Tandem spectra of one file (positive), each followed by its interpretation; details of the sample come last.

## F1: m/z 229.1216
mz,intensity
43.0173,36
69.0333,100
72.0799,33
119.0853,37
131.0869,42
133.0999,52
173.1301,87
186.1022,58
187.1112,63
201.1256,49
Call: Losses from the precursor: CO to 201.1256, C2H2O to 187.1112. Tentative composition C15H17O2+.

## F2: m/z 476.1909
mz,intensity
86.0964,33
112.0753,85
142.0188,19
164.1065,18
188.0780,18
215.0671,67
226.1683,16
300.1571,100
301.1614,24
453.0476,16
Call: Low-mass fragments fit 164.1065 C10H14NO+, 112.0753 C6H10NO+, 86.0964 C5H12N+. Often a marker: 86.0964 (leucine or isoleucine immonium); isomers are possible.

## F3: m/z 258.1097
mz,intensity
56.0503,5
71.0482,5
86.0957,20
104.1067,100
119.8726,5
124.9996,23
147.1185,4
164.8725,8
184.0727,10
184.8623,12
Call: Low-mass fragments fit 104.1067 C5H14NO+, 86.0957 C5H12N+. Often a marker: 104.1067 (choline); isomers are possible. Formula candidates: C8H21NO6P+ (score 0.28, explains 40%). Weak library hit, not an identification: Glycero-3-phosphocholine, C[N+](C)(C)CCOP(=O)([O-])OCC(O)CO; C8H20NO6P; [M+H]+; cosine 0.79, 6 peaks.

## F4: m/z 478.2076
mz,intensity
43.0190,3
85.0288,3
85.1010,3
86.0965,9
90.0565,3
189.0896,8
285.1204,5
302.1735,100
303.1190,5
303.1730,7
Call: Peaks explained: 302.1735 C18H24NO3+, 86.0965 C5H12N+. Ion C24H32NO9+, likely [M+H]+ of C24H31NO9; structure open.

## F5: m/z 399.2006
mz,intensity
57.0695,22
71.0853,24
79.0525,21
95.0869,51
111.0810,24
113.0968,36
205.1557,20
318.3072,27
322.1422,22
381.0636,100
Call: Low-mass fragments fit 71.0853 C5H11+, 57.0695 C4H9+.

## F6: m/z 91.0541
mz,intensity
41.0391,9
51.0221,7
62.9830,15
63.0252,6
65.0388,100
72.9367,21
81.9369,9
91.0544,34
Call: Tentative composition C7H7+. The call may need more than this one scan.

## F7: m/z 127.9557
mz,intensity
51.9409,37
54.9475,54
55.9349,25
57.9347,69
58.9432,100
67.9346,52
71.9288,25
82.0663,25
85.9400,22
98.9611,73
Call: Reads as inorganic or metal-containing ion.

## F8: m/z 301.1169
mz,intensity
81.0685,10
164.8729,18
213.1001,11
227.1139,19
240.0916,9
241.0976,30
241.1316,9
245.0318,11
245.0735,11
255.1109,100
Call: Losses from the precursor: CH2O2 to 255.1109.

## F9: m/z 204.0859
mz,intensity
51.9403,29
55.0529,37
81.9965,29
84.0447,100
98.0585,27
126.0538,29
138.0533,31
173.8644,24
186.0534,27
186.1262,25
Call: Tentative composition C8H14NO5+.

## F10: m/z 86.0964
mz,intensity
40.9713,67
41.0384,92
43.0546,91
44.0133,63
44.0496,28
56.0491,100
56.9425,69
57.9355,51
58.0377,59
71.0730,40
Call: Losses from the precursor: C3H6 to 44.0496, C2H7N to 41.0384. Tentative composition C5H12N+. The call may need more than this one scan.

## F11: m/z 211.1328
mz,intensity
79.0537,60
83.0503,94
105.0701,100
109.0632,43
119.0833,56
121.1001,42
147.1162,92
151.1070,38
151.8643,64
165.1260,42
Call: Losses from the precursor: CH2O2 + H2O to 147.1162. Composition C12H19O3+; not identified further.

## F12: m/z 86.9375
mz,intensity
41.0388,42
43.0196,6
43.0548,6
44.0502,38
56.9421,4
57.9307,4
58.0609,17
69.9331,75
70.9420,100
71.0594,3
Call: No confident match or formula.

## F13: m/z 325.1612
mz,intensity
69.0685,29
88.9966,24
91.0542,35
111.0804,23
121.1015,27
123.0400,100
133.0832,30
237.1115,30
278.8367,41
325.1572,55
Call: Low-mass fragments fit 121.1015 C9H13+, 111.0804 C7H11O+, 91.0542 C7H7+. Often a marker: 91.0542 (benzyl or tropylium); isomers are possible.

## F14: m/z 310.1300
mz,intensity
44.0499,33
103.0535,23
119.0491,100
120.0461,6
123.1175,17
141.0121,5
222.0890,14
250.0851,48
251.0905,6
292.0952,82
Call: Low-mass fragments fit 103.0535 C8H7+, 44.0499 C2H6N+.

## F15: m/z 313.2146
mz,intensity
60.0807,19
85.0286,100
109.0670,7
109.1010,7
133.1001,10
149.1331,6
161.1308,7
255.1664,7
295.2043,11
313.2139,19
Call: Losses from the precursor: H2O to 295.2043. Low-mass fragments fit 109.1010 C8H13+, 85.0286 C4H5O2+, 60.0807 C3H10N+. Often a marker: 85.0286 (the acylcarnitine marker); isomers are possible.

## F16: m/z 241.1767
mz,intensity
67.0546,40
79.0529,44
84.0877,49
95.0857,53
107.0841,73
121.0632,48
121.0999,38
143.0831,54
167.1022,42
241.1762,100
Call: Ion C12H26NaO3+, likely [M+Na]+ of C12H26O3; structure open.

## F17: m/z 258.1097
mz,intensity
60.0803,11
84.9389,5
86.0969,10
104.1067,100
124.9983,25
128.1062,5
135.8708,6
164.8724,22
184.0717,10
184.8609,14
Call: Composition C8H21NO6P+; not identified further. A better scan would help confirm this.

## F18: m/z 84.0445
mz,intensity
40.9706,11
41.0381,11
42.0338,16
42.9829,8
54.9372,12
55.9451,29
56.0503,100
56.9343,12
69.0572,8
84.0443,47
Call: Losses from the precursor: CO to 56.0503, C2H2O to 42.0338, HNCO to 41.0381. Tentative composition C4H6NO+. The call may need more than this one scan.

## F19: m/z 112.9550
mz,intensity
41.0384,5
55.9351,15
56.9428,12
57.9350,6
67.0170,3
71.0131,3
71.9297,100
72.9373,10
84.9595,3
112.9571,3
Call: Reads as inorganic or metal-containing ion.

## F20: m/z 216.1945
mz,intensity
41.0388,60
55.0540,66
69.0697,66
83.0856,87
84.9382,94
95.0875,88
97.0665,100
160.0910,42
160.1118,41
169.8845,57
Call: Low-mass fragments fit 83.0856 C6H11+, 69.0697 C5H9+, 55.0540 C4H7+, 41.0388 C3H5+.

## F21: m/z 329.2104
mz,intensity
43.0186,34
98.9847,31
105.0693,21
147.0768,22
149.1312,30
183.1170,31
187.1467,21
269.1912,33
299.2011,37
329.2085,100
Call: Composition C21H29O3+; not identified further.

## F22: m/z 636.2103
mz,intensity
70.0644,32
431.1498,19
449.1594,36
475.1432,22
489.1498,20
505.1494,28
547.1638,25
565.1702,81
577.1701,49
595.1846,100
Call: Low-mass fragments fit 70.0644 C4H8N+. Often a marker: 70.0644 (proline immonium); isomers are possible.

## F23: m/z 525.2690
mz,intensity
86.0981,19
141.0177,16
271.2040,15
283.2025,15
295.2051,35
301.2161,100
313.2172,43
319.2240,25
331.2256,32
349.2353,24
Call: No confident match or formula.

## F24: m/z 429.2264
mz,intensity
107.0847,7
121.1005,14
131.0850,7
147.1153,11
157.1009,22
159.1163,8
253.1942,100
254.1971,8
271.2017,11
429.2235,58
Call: Losses from the precursor: C6H8O6 to 253.1942. Low-mass fragments fit 159.1163 C12H15+, 157.1009 C12H13+, 131.0850 C10H11+, 121.1005 C9H13+, 107.0847 C8H11+.

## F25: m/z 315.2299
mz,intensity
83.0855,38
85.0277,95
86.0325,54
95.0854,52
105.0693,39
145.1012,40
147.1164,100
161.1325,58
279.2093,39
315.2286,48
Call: Losses from the precursor: 2 H2O to 279.2093. Low-mass fragments fit 161.1325 C12H17+, 147.1164 C11H15+, 145.1012 C11H13+, 105.0693 C8H9+, 95.0854 C7H11+, 85.0277 C4H5O2+, 83.0855 C6H11+. Formula candidates: C19H32NaO2+ (score 0.09, explains 64%).

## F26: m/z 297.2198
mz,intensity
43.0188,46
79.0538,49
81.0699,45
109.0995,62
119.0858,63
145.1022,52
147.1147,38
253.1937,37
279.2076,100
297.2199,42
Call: Low-mass fragments fit 119.0858 C9H11+, 81.0699 C6H9+, 79.0538 C6H7+.

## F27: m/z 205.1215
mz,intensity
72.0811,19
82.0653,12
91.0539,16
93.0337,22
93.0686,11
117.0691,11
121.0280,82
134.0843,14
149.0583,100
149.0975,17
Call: Losses from the precursor: C4H8 to 149.0583. Tentative composition C13H17O2+. A better scan would help confirm this.

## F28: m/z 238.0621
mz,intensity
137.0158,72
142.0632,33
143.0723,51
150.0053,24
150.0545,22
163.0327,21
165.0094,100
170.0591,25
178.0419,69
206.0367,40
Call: Losses from the precursor: CH4O to 206.0367, C2H4O2 to 178.0419. Fragments: 165.0094 C9H6ClO+, 137.0158 C8H6Cl+. Tentative composition C12H13ClNO2+.

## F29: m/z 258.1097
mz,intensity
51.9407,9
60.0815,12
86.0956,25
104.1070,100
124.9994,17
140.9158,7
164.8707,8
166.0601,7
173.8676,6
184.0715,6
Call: Composition C8H21NO6P+; not identified further. A better scan would help confirm this.

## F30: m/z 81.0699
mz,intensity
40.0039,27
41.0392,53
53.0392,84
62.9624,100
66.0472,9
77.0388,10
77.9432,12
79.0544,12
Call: Possibly a dimer of the ion at 41.0392. Losses from the precursor: C2H4 to 53.0392. Low-mass fragments fit 79.0544 C6H7+.

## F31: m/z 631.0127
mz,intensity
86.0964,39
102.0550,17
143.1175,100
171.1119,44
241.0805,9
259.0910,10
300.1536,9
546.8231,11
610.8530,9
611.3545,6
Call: Low-mass fragments fit 143.1175 C7H15N2O+, 102.0550 C4H8NO2+, 86.0964 C5H12N+. Often a marker: 86.0964 (leucine or isoleucine immonium); isomers are possible.

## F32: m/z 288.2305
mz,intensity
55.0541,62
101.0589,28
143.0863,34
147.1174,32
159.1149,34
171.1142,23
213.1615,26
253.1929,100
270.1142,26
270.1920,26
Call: Losses from the precursor: H2O + NH3 to 253.1929. Low-mass fragments fit 55.0541 C4H7+.

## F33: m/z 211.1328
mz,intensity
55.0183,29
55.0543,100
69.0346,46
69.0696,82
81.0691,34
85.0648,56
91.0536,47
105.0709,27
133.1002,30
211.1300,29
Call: Low-mass fragments fit 91.0536 C7H7+, 85.0648 C5H9O+, 81.0691 C6H9+, 69.0696 C5H9+, 55.0543 C4H7+, 55.0183 C3H3O+. Often a marker: 91.0536 (benzyl or tropylium); isomers are possible.

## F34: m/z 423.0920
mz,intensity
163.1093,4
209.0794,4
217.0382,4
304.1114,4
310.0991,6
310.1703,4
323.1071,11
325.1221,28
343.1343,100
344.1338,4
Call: Losses from the precursor: SO3 to 343.1343.

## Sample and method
Source: Homo sapiens
MS platform: 6545 Q-TOF LC/MS
Dataset: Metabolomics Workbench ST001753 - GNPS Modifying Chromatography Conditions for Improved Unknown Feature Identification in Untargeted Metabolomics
Keywords: GNPS
